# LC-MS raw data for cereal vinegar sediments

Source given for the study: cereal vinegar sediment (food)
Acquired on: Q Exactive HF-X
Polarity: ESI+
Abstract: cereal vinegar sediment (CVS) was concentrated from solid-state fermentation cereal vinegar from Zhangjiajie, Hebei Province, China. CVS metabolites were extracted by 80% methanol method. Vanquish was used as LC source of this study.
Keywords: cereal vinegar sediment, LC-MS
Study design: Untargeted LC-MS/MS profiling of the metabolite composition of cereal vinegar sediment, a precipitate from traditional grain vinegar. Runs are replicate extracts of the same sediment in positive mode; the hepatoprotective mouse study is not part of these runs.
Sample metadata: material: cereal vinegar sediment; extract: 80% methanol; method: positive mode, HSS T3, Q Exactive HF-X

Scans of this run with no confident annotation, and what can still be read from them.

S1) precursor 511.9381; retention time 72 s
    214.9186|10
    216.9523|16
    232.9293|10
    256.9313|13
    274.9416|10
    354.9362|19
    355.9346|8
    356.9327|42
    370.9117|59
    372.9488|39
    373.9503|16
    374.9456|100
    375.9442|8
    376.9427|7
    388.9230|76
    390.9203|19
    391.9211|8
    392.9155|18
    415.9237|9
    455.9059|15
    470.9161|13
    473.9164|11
Likely inorganic or metal-containing ion. Confidence 0.65.

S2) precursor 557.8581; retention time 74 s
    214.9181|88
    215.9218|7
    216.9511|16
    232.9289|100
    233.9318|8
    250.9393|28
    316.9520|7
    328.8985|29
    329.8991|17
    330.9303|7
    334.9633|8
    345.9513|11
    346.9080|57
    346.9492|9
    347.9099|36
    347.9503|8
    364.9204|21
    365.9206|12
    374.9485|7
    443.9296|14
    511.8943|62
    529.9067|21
Likely inorganic or metal-containing ion. Confidence 0.65.

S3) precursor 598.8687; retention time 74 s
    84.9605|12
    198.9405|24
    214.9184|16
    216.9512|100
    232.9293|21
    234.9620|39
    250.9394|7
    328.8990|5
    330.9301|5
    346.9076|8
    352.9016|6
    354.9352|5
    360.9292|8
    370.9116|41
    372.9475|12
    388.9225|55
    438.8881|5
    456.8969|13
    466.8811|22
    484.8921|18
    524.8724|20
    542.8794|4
Likely inorganic or metal-containing ion. Confidence 0.65.

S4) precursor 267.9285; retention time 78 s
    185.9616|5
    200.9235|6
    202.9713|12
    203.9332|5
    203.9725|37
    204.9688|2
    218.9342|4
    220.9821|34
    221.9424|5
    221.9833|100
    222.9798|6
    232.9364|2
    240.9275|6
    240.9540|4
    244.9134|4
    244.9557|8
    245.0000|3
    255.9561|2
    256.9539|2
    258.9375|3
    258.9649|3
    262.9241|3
Likely inorganic or metal-containing ion. Confidence 0.65.

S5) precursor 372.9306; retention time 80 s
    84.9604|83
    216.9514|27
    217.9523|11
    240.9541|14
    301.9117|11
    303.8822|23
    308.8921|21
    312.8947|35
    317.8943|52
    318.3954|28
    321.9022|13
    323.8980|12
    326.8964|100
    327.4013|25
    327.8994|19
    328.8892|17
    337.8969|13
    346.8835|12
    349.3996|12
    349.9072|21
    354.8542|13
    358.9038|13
Likely inorganic or metal-containing ion. Confidence 0.65.

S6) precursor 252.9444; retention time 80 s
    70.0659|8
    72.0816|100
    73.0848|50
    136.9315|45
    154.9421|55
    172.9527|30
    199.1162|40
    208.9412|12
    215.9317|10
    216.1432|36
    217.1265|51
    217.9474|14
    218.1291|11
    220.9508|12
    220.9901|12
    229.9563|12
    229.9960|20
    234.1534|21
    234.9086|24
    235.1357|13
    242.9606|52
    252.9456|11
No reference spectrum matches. No confident formula.

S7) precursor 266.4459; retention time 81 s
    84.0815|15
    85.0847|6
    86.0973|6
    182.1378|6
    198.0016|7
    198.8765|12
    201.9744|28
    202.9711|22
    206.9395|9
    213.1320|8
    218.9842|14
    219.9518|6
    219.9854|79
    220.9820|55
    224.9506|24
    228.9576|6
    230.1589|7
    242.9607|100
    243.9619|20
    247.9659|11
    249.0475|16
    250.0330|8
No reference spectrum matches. No confident formula.

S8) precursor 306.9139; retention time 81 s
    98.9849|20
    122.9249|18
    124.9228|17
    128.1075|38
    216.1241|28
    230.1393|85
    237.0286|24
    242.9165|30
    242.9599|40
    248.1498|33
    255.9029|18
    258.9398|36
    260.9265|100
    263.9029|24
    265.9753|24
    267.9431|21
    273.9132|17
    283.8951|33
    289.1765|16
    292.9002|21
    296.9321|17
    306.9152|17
Likely inorganic or metal-containing ion. Confidence 0.65.

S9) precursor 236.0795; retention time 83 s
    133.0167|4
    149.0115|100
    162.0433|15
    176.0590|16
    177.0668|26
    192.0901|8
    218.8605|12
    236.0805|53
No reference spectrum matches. Ranked ion formulas (unconfirmed): C8H15ClN3O3+, score 0.09. Losses from the precursor: C2H4O2 to 176.0590.

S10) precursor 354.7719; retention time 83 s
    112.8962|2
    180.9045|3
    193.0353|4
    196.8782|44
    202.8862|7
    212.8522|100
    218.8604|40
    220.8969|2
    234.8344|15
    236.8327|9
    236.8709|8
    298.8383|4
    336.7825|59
Likely inorganic or metal-containing ion. Confidence 0.80.

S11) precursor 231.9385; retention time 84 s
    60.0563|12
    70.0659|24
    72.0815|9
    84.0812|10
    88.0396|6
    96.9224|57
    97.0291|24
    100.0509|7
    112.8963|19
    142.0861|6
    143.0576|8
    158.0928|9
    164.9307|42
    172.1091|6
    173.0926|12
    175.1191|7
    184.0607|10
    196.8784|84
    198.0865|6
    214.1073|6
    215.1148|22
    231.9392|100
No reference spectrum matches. No confident formula.

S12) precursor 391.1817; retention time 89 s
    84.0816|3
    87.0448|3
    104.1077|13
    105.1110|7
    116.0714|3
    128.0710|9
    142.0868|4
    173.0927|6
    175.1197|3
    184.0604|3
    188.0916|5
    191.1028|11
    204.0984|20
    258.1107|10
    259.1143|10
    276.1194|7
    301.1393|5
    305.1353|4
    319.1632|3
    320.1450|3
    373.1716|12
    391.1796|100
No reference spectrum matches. No confident formula. Fragments with one fitting formula: 173.0927 C7H13N2O3+, 142.0868 C7H12NO2+, 128.0710 C6H10NO2+, 116.0714 C5H10NO2+, 104.1077 C5H14NO+, 87.0448 C4H7O2+, 84.0816 C5H10N+. Often a marker: 104.1077 (choline); isomers are possible.

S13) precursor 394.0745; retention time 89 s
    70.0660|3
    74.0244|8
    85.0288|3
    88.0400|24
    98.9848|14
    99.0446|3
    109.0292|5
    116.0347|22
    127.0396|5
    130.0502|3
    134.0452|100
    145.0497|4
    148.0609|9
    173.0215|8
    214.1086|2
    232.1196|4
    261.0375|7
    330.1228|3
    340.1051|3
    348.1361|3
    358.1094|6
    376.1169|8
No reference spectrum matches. Ranked ion formulas (unconfirmed): C12H21KNO11+, score 0.23; C15H17NNaO10+, score 0.13. Fragments with one fitting formula: 148.0609 C5H10NO4+, 127.0396 C6H7O3+, 116.0347 C4H6NO3+, 88.0400 C3H6NO2+, 74.0244 C2H4NO2+.

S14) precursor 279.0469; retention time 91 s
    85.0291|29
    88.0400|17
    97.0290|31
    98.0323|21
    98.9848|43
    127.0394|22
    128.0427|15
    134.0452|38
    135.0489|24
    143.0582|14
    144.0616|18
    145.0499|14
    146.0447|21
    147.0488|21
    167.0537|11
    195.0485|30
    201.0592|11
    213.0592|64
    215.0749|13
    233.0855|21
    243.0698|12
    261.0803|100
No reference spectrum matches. No confident formula. Losses from the precursor: C6H12O6 to 98.9848. Fragments with one fitting formula: 145.0499 C6H9O4+, 127.0394 C6H7O3+, 97.0290 C5H5O2+, 88.0400 C3H6NO2+, 85.0291 C4H5O2+.

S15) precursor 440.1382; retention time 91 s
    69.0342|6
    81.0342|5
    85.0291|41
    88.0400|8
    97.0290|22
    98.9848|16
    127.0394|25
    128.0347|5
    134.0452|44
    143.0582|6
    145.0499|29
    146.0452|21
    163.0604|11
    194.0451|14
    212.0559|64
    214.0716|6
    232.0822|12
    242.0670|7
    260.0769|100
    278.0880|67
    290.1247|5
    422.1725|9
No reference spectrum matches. Ranked ion formulas (unconfirmed): C16H26NO13+, score 0.34. Losses from the precursor: C6H10O5 to 278.0880, C6H12O6 to 260.0769. Fragments with one fitting formula: 146.0452 C5H8NO4+, 145.0499 C6H9O4+, 127.0394 C6H7O3+, 97.0290 C5H5O2+, 88.0400 C3H6NO2+, 85.0291 C4H5O2+, 69.0342 C4H5O+.
